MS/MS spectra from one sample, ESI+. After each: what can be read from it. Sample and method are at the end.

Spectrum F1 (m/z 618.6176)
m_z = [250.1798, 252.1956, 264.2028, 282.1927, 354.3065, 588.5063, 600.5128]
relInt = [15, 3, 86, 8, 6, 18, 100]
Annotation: The ion is C41H80NO2+. This scan alone may not settle the call. Some main peaks are unassigned, so the spectrum may be mixed. Observed at 24.9 min.

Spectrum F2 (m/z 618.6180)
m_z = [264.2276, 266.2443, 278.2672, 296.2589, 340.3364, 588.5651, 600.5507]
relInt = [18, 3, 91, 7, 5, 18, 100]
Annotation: The ion is C41H80NO2+. This scan alone may not settle the call. Some main peaks are unassigned, so the spectrum may be mixed. Observed at 24.7 min.

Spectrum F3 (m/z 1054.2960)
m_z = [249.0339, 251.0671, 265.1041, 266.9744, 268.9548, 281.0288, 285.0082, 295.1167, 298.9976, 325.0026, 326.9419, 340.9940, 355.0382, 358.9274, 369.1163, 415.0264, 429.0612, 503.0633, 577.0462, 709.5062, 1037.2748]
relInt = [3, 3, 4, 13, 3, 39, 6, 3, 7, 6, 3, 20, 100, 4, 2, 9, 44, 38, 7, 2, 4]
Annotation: Likely siloxane background ion. This scan alone may not settle the call. Observed at 25.0 min.

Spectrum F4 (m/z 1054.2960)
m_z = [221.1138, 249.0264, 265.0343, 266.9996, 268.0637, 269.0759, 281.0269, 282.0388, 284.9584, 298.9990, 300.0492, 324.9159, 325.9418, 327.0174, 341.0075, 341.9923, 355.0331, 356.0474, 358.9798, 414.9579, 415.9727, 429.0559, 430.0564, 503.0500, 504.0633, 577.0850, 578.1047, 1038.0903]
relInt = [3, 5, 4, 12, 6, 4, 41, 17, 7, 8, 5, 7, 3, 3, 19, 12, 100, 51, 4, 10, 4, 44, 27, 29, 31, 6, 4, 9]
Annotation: Likely siloxane background ion. This scan alone may not settle the call. Observed at 25.0 min.

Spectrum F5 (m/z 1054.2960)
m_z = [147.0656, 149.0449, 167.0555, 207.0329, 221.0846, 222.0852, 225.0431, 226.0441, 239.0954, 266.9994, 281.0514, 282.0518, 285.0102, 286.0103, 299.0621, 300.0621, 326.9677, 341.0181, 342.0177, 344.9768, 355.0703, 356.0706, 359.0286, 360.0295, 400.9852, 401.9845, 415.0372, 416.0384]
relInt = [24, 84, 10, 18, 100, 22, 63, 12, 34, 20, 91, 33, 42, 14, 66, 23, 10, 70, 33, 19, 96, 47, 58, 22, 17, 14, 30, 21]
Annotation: Low-mass fragments fit 149.0449 C5H9O5+, 147.0656 C6H11O4+. Formula: undetermined. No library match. Observed at 25.0 min.

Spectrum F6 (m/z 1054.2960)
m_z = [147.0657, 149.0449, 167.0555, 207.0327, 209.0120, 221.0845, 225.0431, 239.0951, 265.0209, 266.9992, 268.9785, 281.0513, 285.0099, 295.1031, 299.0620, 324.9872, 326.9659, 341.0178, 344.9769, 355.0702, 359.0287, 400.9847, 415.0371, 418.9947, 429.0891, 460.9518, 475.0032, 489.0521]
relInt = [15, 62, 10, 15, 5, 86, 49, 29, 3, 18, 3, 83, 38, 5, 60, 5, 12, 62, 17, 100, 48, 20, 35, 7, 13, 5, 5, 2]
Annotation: Low-mass fragments fit 149.0449 C5H9O5+, 147.0657 C6H11O4+. Formula: undetermined. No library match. Observed at 25.0 min.

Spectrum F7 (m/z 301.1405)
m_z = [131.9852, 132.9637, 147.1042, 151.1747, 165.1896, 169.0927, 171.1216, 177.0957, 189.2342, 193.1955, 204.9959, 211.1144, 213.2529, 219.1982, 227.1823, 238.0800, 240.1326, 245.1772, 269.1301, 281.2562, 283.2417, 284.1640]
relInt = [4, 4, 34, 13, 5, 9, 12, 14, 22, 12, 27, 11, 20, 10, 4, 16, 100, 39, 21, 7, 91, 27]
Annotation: Best ion formula, uncertain: C16H22NaO4+. This scan alone may not settle the call. Some main peaks are unassigned, so the spectrum may be mixed. Observed at 25.1 min.

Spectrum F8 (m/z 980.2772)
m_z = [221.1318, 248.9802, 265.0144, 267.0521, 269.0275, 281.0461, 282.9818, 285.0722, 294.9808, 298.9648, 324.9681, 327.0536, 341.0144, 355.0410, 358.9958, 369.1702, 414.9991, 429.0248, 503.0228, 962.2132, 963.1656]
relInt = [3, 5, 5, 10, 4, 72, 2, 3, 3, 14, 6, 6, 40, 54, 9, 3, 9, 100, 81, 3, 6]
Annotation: Likely formula C45H51NO22 ([M+Na]+, ion C45H51NNaO22+). This scan alone may not settle the call. Observed at 24.7 min.
Peaks: 324.9681: C8H5O14+; 327.0536: C8H16NaO12+; 341.0144: C13H9O11+; 414.9991: C11H11O17+; 503.0228: C23H12NaO12+

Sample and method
Sample origin: Homo sapiens
Acquired on: LTQ Velos ETD
Method: LC-MS/MS lipidomics positive mode
Material: blood plasma
Clinical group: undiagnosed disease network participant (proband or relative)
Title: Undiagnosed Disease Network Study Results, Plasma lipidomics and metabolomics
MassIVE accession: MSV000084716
